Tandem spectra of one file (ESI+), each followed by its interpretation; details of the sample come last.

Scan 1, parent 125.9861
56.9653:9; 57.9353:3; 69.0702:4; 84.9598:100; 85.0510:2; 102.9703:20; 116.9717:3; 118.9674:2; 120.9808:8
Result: Reads as calcium adduct ion (CaC3H4NO2+). Elutes at 425 s.

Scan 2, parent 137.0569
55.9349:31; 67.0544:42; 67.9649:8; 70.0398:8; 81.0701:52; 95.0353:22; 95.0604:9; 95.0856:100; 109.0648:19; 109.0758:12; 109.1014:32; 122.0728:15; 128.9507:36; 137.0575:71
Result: Tentative composition C6H10NaO2+. Possibly formed in the source. Elutes at 429 s.

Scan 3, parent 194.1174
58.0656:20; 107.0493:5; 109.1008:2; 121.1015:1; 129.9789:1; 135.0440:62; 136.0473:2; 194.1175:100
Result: [M]+ of C11H16NO2; best candidate, uncertain: (4-carboxyphenyl)methyl-trimethylazanium, C[N+](C)(C)Cc1ccc(C(=O)O)cc1. Elutes at 431 s.
Candidates for C11H16NO2 [M]+, with the chance of each: (4-carboxyphenyl)methyl-trimethylazanium, C[N+](C)(C)Cc1ccc(C(=O)O)cc1 (58%); (3-carboxyphenyl)methyl-trimethylazanium, C[N+](C)(C)Cc1cccc(C(=O)O)c1 (6%); something else (36%)
Assigned peaks: 194.1175: C11H16NO2+ (precursor); 135.0440: C8H7O2+ (loss of C3H9N); 107.0493: C7H7O+ (loss of C4H9NO); 58.0656: C3H8N+

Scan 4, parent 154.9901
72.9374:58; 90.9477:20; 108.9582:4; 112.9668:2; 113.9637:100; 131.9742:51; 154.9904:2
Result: Reads as inorganic or metal-containing ion. Elutes at 433 s.

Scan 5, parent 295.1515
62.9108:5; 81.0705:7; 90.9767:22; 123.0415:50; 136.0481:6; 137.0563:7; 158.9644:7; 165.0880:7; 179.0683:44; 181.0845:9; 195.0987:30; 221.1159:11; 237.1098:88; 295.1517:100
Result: Likely formula C14H24O5 ([M+Na]+, ion C14H24NaO5+). Elutes at 444 s.
Candidates for C14H24O5 [M+Na]+, with the chance of each: CC(CC1COC(C)(C)O1)C1OC(C)(C)OC1C=O (10%); CC=CC1OC(C)(C)OC1C(O)C1COC(C)(C)O1 (5%); something else (85%)
Assigned peaks: 295.1517: C14H24NaO5+ (precursor); 237.1098: C11H18NaO4+ (loss of C3H6O); 195.0987: C9H16NaO3+; 181.0845: C8H14NaO3+; 179.0683: C8H12NaO3+; 165.0880: C8H14NaO2+; 123.0415: C5H8NaO2+; 81.0705: C6H9+

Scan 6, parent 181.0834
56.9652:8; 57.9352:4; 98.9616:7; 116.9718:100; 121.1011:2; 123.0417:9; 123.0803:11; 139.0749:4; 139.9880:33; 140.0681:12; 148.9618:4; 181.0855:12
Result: Tentative composition C8H14NaO3+. Possibly formed in the source. Much of the strong signal is not assigned to this ion. Elutes at 444 s.

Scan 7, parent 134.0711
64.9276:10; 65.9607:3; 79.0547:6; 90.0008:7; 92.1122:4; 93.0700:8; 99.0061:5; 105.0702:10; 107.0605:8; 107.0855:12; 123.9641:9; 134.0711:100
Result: Tentative composition C7H8N3+. This scan alone may not settle the call. Elutes at 448 s.

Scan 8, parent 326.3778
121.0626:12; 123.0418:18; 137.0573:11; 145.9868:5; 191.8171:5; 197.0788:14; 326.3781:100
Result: Composition C22H48N+; not identified further. This scan alone may not settle the call. Elutes at 449 s.

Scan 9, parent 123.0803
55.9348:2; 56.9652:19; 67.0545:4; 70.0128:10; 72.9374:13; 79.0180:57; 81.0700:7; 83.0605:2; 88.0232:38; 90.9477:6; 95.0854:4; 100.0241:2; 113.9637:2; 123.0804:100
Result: Likely formula C8H10O ([M+H]+, ion C8H11O+). Elutes at 450 s.

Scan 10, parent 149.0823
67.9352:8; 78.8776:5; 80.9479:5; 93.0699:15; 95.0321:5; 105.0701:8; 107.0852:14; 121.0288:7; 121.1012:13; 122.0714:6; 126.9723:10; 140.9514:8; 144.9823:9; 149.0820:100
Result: Tentative composition C7H9N4+. This scan alone may not settle the call. Elutes at 450 s.

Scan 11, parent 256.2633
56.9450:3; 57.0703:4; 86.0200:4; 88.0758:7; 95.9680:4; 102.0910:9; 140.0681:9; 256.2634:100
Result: Likely Palmitamide, CCCCCCCCCCCCCCCC(N)=O or a close isomer (C16H33NO, [M+H]+). This scan alone may not settle the call. Elutes at 451 s.
Candidates for C16H33NO [M+H]+, with the chance of each: Palmitamide, CCCCCCCCCCCCCCCC(N)=O (35%); something else (65%)
Assigned peaks: 256.2634: C16H34NO+ (precursor); 102.0910: C5H12NO+; 88.0758: C4H10NO+; 57.0703: C4H9+

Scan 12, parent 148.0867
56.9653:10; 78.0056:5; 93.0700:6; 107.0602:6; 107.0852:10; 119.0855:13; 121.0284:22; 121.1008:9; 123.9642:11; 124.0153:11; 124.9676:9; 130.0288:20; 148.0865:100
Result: Tentative composition C8H10N3+. Elutes at 451 s.

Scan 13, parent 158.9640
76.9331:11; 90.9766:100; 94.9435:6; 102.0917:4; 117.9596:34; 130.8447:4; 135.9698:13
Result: Reads as inorganic or metal-containing ion. Elutes at 452 s.

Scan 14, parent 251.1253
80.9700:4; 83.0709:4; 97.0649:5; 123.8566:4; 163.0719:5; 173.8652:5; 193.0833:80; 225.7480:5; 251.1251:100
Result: Tentative composition C12H20NaO4+. Elutes at 454 s.
Assigned peaks: 251.1251: C12H20NaO4+ (precursor); 193.0833: C9H14NaO3+ (loss of C3H6O); 97.0649: C6H9O+

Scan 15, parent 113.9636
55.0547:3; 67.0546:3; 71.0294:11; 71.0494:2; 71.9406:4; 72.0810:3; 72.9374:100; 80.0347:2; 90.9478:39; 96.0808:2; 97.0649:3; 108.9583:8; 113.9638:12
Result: Reads as iron adduct ion (FeC2H4NO+). Elutes at 455 s.

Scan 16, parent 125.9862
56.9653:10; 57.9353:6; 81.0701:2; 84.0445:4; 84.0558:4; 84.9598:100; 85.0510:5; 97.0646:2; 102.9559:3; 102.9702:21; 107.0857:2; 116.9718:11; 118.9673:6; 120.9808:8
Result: Reads as inorganic or metal-containing ion. Elutes at 455 s.

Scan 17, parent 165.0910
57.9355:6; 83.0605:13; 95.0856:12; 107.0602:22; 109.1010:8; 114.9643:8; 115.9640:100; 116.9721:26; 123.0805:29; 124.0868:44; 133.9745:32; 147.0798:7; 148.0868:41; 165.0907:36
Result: Likely formula C10H12O2 ([M+H]+, ion C10H13O2+). Much of the strong signal is not assigned to this ion. Elutes at 459 s.

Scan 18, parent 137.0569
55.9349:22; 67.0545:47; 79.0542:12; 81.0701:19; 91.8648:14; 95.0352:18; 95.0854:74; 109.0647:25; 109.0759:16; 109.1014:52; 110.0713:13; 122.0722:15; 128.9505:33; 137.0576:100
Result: Tentative composition C6H10NaO2+. Possibly formed in the source. Elutes at 461 s.

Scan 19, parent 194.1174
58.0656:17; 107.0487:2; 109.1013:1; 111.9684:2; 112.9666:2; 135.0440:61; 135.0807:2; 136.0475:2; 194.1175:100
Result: [M]+ of C11H16NO2; best candidate, uncertain: (4-carboxyphenyl)methyl-trimethylazanium, C[N+](C)(C)Cc1ccc(C(=O)O)cc1. Elutes at 462 s.
Candidates for C11H16NO2 [M]+, with the chance of each: (4-carboxyphenyl)methyl-trimethylazanium, C[N+](C)(C)Cc1ccc(C(=O)O)cc1 (58%); (3-carboxyphenyl)methyl-trimethylazanium, C[N+](C)(C)Cc1cccc(C(=O)O)c1 (6%); something else (36%)
Assigned peaks: 194.1175: C11H16NO2+ (precursor); 135.0440: C8H7O2+ (loss of C3H9N); 58.0656: C3H8N+

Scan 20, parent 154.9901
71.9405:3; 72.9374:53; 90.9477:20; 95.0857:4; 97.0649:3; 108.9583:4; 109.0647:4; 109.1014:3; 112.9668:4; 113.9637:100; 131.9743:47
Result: Reads as inorganic or metal-containing ion. Elutes at 463 s.

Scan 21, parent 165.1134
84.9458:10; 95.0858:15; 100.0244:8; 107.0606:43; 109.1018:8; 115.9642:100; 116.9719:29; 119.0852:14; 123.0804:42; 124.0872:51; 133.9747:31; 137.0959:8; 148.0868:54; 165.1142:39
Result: Tentative composition C8H13N4+. Elutes at 466 s.

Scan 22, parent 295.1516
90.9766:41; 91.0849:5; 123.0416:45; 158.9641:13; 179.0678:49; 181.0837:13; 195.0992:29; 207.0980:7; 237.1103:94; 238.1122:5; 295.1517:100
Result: Likely formula C14H24O5 ([M+Na]+, ion C14H24NaO5+). Elutes at 474 s.
Candidates for C14H24O5 [M+Na]+, with the chance of each: CC(CC1COC(C)(C)O1)C1OC(C)(C)OC1C=O (10%); CC=CC1OC(C)(C)OC1C(O)C1COC(C)(C)O1 (5%); something else (85%)
Assigned peaks: 295.1517: C14H24NaO5+ (precursor); 237.1103: C11H18NaO4+ (loss of C3H6O); 195.0992: C9H16NaO3+; 181.0837: C8H14NaO3+; 179.0678: C8H12NaO3+; 123.0416: C5H8NaO2+

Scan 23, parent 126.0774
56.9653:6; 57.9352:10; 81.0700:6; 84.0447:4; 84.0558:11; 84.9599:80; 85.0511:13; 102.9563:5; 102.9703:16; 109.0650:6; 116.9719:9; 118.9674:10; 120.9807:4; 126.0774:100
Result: Composition C4H8N5+; not identified further. Elutes at 474 s.

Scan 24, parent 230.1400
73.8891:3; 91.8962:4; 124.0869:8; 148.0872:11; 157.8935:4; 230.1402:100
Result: Tentative composition C12H16N5+. Elutes at 476 s.
Assigned peaks: 230.1402: C12H16N5+ (precursor); 148.0872: C8H10N3+ (loss of C4H6N2); 124.0869: C6H10N3+

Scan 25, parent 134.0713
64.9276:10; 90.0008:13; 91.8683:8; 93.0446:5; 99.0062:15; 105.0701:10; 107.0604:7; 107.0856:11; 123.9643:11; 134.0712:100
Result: Tentative composition C7H8N3+. This scan alone may not settle the call. Elutes at 479 s.

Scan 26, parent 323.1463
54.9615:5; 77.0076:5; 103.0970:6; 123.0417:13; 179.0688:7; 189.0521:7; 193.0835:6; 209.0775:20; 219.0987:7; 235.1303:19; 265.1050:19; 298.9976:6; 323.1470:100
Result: Likely formula C15H24O6 ([M+Na]+, ion C15H24NaO6+). Elutes at 479 s.
Candidates for C15H24O6 [M+Na]+, with the chance of each: C=CCOC1C(C2COC(C)(C)O2)OC2OC(C)(C)OC21 (6%); C=CCC1(O)C(C2COC(C)(C)O2)OC2OC(C)(C)OC21 (6%); C=CC1(O)C2OC(C)(C)OC2OC1(C)C1COC(C)(C)O1 (3%); something else (85%)
Assigned peaks: 323.1470: C15H24NaO6+ (precursor); 265.1050: C12H18NaO5+ (loss of C3H6O); 235.1303: C12H20NaO3+ (loss of C3H4O3); 219.0987: C11H16NaO3+; 193.0835: C9H14NaO3+; 189.0521: C9H10NaO3+; 179.0688: C8H12NaO3+; 123.0417: C5H8NaO2+

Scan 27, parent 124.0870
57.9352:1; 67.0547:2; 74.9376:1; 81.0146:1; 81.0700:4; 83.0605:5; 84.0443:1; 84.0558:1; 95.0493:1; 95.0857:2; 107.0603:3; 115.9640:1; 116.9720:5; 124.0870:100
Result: Composition C6H10N3+; not identified further. Elutes at 480 s.

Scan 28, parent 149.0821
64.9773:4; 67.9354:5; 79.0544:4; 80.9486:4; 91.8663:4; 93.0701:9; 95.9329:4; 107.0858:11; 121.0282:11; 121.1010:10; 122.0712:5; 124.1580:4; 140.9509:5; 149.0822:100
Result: Tentative composition C7H9N4+. Possibly formed in the source. Elutes at 482 s.

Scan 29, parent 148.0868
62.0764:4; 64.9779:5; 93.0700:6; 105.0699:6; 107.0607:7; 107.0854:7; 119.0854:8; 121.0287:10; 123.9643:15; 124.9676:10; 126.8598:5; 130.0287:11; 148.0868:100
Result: Tentative composition C8H10N3+. This scan alone may not settle the call. Elutes at 482 s.

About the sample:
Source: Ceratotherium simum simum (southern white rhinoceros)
Mass spectrometer: Q Exactive
Preparation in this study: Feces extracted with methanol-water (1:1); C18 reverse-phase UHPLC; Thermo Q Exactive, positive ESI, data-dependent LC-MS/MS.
Health: healthy
Extract: methanol-water (1:1)
Sex: female
Latitude and longitude as deposited: 32.88 N, 117.23 W
Material: feces
Method: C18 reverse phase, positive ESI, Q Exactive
Setting: zoo
Study: SD Zoo - Rhino fecal samples 2019
